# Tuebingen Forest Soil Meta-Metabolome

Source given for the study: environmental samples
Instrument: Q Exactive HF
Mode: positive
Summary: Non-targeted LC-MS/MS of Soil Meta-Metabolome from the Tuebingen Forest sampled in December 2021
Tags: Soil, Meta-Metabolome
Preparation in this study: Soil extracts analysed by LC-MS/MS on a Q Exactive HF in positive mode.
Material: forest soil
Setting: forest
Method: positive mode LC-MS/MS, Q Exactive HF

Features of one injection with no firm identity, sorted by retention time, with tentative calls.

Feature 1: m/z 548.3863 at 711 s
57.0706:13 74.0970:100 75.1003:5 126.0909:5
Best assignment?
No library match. Candidate ion formulas, none certain: C32H55NO4P+ (71% of fragment height). Fragments with one fitting formula: 74.0970 C4H12N+.

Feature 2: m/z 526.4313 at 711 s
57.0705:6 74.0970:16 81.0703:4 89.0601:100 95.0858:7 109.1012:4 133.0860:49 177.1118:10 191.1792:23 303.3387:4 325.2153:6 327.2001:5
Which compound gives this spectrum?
Main product ions: 191.1792 C14H23+, 109.1012 C8H13+, 95.0858 C7H11+, 57.0705 C4H9+. Ion formula probably C27H60NO8+. Likely class: Organooxygen compounds.
Structure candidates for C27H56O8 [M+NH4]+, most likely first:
0.24 CCCCCCCCCCCCCOCCOCCOCCOCCOCCOCCOCCO
0.03 CC(C)CCCCCCCCCCOCCOCCOCCOCCOCCOCCOCCO
0.03 CCCCCCCCCCCC(C)OCCOCCOCCOCCOCCOCCOCCO (in silico)
0.70 other

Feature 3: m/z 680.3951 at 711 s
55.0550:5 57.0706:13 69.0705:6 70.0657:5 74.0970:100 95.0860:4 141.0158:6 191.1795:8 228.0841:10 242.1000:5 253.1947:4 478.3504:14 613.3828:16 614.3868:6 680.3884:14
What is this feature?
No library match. Formula: undetermined. Fragments with one fitting formula: 74.0970 C4H12N+, 70.0657 C4H8N+.

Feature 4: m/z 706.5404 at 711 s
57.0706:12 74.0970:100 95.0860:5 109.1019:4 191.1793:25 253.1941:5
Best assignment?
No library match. Candidate ion formulas, none certain: C45H72NO5+ (66% of fragment height). If C45H72NO5+: assigned ions: 191.1793 C14H23+, 95.0860 C7H11+, 57.0706 C4H9+.

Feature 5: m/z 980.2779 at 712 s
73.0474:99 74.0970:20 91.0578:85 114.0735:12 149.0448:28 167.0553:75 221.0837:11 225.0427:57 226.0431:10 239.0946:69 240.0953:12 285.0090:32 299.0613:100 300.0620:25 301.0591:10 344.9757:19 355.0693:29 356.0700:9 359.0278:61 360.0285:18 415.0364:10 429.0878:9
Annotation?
Reads as siloxane background ion.

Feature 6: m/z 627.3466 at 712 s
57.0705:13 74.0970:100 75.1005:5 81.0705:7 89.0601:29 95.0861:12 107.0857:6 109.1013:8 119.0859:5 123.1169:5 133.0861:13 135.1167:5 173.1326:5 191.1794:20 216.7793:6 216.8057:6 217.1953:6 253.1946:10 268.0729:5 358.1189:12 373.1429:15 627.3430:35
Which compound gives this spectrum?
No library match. Formula: undetermined. Fragments with one fitting formula: 119.0859 C9H11+, 109.1013 C8H13+, 107.0857 C8H11+, 95.0861 C7H11+, 89.0601 C4H9O2+, 74.0970 C4H12N+.

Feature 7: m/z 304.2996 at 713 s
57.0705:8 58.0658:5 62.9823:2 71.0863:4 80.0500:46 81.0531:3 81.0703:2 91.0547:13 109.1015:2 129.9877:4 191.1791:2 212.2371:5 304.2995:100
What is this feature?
Fragments: 212.2371 C14H30N+, 91.0547 C7H7+, 80.0500 C5H6N+, 57.0705 C4H9+. Likely Cetylpyridinium, CCCCCCCCCCCCCCCC[n+]1ccccc1 or a close isomer (C21H38N, [M]+). Likely class: Pyridines and derivatives.
Structure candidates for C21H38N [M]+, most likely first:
0.89 Cetylpyridinium, CCCCCCCCCCCCCCCC[n+]1ccccc1
0.11 other

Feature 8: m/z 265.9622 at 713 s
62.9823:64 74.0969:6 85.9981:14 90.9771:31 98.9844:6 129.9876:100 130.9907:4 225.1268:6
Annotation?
Reads as inorganic or metal-containing ion.

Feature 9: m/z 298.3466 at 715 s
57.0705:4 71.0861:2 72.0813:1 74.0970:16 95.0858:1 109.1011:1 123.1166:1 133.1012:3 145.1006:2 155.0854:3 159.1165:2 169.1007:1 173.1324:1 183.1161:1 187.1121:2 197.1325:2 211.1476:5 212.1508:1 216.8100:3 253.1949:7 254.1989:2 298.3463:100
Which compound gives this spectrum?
Ion formula C20H44N+; adduct and structure open.

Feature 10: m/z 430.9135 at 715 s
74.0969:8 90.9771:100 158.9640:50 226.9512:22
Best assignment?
Probably not a sample metabolite as such: salt cluster ion, C6H6O12Na7+.

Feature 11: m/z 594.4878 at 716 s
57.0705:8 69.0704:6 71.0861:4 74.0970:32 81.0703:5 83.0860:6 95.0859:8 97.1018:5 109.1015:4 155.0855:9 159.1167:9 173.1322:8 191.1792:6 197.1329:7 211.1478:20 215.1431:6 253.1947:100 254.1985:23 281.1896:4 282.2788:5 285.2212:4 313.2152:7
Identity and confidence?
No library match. Formula: undetermined. Fragments with one fitting formula: 155.0855 C12H11+, 95.0859 C7H11+, 83.0860 C6H11+, 81.0703 C6H9+, 74.0970 C4H12N+, 69.0704 C5H9+.

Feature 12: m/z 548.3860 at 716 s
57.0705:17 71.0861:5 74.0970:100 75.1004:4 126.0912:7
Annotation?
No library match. Candidate ion formulas, none certain: C32H55NO4P+ (71% of fragment height). Fragments with one fitting formula: 126.0912 C7H12NO+, 74.0970 C4H12N+.

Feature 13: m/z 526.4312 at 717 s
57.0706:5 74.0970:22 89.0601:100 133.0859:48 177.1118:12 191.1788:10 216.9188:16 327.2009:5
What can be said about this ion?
Assigned ions: 327.2009 C14H31O8+, 191.1788 C14H23+, 57.0706 C4H9+. Ion formula probably C27H60NO8+. Likely class: Organooxygen compounds.

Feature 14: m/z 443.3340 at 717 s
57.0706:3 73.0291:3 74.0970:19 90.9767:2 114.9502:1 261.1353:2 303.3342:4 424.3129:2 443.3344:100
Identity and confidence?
Ion formula C23H48NaO6+; adduct and structure open. This ion alone may not settle the call.

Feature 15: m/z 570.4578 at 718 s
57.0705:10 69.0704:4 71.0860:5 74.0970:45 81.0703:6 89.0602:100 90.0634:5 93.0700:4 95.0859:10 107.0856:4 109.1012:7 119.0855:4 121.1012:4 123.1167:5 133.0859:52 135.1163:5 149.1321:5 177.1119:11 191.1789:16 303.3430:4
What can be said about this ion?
Ion formula probably C29H64NO9+. Likely class: Organooxygen compounds. A better scan would help confirm this.

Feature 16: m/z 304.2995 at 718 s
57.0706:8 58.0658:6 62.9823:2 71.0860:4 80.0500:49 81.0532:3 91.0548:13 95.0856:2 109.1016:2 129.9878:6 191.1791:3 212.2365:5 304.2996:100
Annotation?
Likely Cetylpyridinium, CCCCCCCCCCCCCCCC[n+]1ccccc1 or a close isomer (C21H38N, [M]+). Likely class: Pyridines and derivatives.
Structure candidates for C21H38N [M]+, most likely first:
0.90 Cetylpyridinium, CCCCCCCCCCCCCCCC[n+]1ccccc1
0.10 other

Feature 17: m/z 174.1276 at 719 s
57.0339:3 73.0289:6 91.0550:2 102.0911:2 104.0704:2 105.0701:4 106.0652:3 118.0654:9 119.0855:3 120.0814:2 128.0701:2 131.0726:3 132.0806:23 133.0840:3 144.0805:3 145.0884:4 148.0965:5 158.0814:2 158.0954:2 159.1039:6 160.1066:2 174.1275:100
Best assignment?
Assigned ions: 132.0806 C9H10N+, 119.0855 C9H11+, 118.0654 C8H8N+, 105.0701 C8H9+. Likely 2,2,4-Trimethyl-1,2-dihydroquinoline, CC1=CC(C)(C)Nc2ccccc21 (C12H15N, [M+H]+). Likely class: Quinolines and derivatives.
Structure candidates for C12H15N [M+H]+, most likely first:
0.72 2,2,4-Trimethyl-1,2-dihydroquinoline, CC1=CC(C)(C)Nc2ccccc21
0.28 other

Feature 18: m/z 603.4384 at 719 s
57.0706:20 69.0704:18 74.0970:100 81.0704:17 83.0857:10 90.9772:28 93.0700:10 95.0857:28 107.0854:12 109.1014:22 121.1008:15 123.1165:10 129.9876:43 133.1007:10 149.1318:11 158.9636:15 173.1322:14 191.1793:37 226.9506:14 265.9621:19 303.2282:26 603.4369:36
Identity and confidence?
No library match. Formula: undetermined. Fragments with one fitting formula: 109.1014 C8H13+, 107.0854 C8H11+, 95.0857 C7H11+, 93.0700 C7H9+, 83.0857 C6H11+, 81.0704 C6H9+, 74.0970 C4H12N+, 69.0704 C5H9+.

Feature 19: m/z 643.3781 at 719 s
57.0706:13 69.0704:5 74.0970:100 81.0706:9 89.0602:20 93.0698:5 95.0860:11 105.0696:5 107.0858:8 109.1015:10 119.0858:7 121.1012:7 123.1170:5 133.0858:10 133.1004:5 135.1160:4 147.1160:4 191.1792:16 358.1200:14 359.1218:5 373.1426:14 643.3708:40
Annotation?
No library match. Formula: undetermined. Fragments with one fitting formula: 119.0858 C9H11+, 109.1015 C8H13+, 107.0858 C8H11+, 105.0696 C8H9+, 95.0860 C7H11+, 93.0698 C7H9+, 89.0602 C4H9O2+, 69.0704 C5H9+.

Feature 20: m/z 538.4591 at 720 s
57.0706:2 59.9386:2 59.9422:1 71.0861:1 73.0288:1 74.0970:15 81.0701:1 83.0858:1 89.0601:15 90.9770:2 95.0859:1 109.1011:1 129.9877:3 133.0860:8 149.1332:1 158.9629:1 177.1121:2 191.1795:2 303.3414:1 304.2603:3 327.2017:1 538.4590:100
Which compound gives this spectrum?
Ion formula probably C34H61NNaO2+. This ion alone may not settle the call.

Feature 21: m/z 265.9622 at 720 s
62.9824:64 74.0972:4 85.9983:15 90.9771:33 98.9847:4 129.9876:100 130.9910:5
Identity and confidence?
Reads as inorganic or metal-containing ion.

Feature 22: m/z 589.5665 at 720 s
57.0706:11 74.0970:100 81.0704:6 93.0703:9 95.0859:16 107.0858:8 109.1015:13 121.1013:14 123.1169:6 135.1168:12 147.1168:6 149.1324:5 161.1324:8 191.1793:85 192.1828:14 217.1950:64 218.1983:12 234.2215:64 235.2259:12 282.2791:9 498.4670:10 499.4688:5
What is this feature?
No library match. Candidate ion formulas, none certain: C38H73N2O2+ (80% of fragment height). If right, neutral C38H72N2O2, [M+H]+. Fragments with one fitting formula: 161.1324 C12H17+, 149.1324 C11H17+, 109.1015 C8H13+, 107.0858 C8H11+, 95.0859 C7H11+, 93.0703 C7H9+, 81.0704 C6H9+, 74.0970 C4H12N+.
